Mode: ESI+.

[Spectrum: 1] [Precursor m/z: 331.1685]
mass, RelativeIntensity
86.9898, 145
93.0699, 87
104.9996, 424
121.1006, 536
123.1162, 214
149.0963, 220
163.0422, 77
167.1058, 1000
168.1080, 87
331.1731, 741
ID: Fragments with one fitting formula: 149.0963 C10H13O+, 123.1162 C9H15+, 121.1006 C9H13+. Candidate ion formulas, none certain: C15H27N2O4S+, score 0.28. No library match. It comes off at 198 s.

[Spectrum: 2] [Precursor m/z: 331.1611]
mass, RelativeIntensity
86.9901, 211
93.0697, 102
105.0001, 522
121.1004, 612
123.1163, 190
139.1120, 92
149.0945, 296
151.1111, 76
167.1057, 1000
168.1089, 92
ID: Fragments with one fitting formula: 123.1163 C9H15+, 121.1004 C9H13+, 93.0697 C7H9+. No formula scored well. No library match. It comes off at 199 s.

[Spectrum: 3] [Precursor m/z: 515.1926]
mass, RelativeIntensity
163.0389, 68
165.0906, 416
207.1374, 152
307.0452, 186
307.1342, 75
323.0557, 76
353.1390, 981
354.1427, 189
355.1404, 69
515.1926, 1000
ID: Precursor loses C6H10O5 to 353.1390. Tentative composition C22H36NaO10S+. (p = 0.64). It comes off at 199 s.

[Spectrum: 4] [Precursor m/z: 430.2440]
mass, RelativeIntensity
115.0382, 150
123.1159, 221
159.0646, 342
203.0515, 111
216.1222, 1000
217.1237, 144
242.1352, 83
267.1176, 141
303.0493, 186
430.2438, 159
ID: Main product ions: 216.1222 C10H18NO4+, 159.0646 C7H11O4+. [M+H]+ of C21H35NO8, probably COC(=O)CCC(=O)OCCN1C(C)(C)CC(OC(=O)CCC(=O)OC)CC1(C)C. Likely class: Carboxylic acids and derivatives. (p = 0.76). It comes off at 205 s.
Structure candidates for C21H35NO8 [M+H]+, most likely first: COC(=O)CCC(=O)OCCN1C(C)(C)CC(OC(=O)CCC(=O)OC)CC1(C)C (76%); not listed (24%)

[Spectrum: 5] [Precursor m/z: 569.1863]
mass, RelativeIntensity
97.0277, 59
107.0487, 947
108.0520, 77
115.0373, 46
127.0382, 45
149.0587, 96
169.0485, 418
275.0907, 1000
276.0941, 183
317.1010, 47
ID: Fragment formulas: 275.0907 C15H15O5+, 107.0487 C7H7O+. Ion C26H33O14+, likely [M+H]+ of C26H32O14; structure open. Likely class: Flavonoids. (p = 1.00). It comes off at 208 s.
Structure candidates for C26H32O14 [M+H]+, most likely first: O=C(CCc1ccc(O)cc1)c1c(O)cc(O)cc1OC1OC(COC2OCC(O)C(O)C2O)C(O)C(O)C1O (30%); Phloretin xylosyl-galactoside, O=C(CCc1ccc(O)cc1)c1c(O)cc(O)cc1OC1OC(CO)C(O)C(O)C1OC1OC(CO)C(O)C1O (4%); not listed (66%)

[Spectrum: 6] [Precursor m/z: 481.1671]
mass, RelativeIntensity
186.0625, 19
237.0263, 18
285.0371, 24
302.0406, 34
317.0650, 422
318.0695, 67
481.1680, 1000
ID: The ion is C21H30NaO11+. A better scan would help confirm this. It comes off at 213 s.

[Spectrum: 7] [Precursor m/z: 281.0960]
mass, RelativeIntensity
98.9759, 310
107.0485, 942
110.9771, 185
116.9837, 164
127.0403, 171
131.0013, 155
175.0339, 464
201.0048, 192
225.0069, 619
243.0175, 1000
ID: No formula scored well. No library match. It comes off at 217 s.

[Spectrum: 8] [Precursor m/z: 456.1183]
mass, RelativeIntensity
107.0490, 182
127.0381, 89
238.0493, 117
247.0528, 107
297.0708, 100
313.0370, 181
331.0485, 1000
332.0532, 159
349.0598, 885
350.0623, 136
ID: Candidate ion formulas, none certain: C25H18N3O6+, score 0.14. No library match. It comes off at 219 s.

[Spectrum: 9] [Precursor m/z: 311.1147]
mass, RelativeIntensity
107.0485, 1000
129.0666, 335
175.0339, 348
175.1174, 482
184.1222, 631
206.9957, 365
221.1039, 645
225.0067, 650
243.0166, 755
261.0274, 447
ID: No formula scored well. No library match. It comes off at 220 s.

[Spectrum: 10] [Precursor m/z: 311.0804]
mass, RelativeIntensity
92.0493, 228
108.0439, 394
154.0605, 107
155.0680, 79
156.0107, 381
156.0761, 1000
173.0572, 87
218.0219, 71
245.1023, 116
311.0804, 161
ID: Assigned ions: 245.1023 C12H13N4O2+, 156.0761 C6H10N3O2+, 156.0107 C6H6NO2S+, 154.0605 C6H8N3O2+, 108.0439 C6H6NO+, 92.0493 C6H6N+. [M+H]+ of C12H14N4O4S, probably Sulfadimethoxine, COc1cc(NS(=O)(=O)c2ccc(N)cc2)nc(OC)n1. Likely class: Benzene and substituted derivatives. (p = 0.79). It comes off at 233 s.
Structure candidates for C12H14N4O4S [M+H]+, most likely first: Sulfadimethoxine, COc1cc(NS(=O)(=O)c2ccc(N)cc2)nc(OC)n1 (79%); sulphamoprine, COc1cc(OC)nc(NS(=O)(=O)c2ccc(N)cc2)n1 (9%); Sulfadoxine, COc1ncnc(NS(=O)(=O)c2ccc(N)cc2)c1OC (5%); not listed (7%)

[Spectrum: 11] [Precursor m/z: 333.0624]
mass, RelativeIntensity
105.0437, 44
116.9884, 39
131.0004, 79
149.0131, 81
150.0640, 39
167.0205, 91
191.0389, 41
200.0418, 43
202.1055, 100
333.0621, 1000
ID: The ion is C12H14N4NaO4S+. Likely class: Benzene and substituted derivatives. Another ion of the same compound would help confirm this. (p = 0.97). It comes off at 233 s.

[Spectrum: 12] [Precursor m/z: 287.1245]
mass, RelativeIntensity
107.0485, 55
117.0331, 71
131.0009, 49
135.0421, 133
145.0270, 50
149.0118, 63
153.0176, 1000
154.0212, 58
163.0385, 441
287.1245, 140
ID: Likely calcium adduct ion: CaC9H24N2O4Na+. (p = 0.50). It comes off at 236 s.

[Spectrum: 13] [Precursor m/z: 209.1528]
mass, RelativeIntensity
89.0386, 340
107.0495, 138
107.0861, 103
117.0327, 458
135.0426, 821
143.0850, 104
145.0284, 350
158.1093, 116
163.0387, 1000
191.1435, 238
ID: Fragments: 191.1435 C13H19O+, 107.0495 C7H7O+, 89.0386 C7H5+. Ion C13H21O2+, likely [M+H]+ of C13H20O2; structure open. Some main peaks are unassigned, so the spectrum may be mixed. It comes off at 246 s.

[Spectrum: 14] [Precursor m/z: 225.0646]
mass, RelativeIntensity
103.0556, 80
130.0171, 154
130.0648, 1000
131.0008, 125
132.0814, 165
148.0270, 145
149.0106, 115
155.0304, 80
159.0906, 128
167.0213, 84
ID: Fragments with one fitting formula: 159.0906 C10H11N2+, 132.0814 C9H10N+, 130.0648 C9H8N+. Often a marker: 130.0648 (indole methylene); isomers are possible. Candidate ion formulas, none certain: C13H9N2O2+, score 0.38. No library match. It comes off at 250 s.

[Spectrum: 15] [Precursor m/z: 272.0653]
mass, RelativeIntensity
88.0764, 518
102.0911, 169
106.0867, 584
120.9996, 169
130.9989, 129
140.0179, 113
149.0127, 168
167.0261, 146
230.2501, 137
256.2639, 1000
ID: Fragments with one fitting formula: 106.0867 C4H12NO2+, 88.0764 C4H10NO+. No formula scored well. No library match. It comes off at 313 s.

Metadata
Source: Malus domestica
MS platform: maXis
Strain: Fuji
Method: maXis Impact HD, C18, positive
Extract: ethanol-water (9:1)
Material: apple cider
Repository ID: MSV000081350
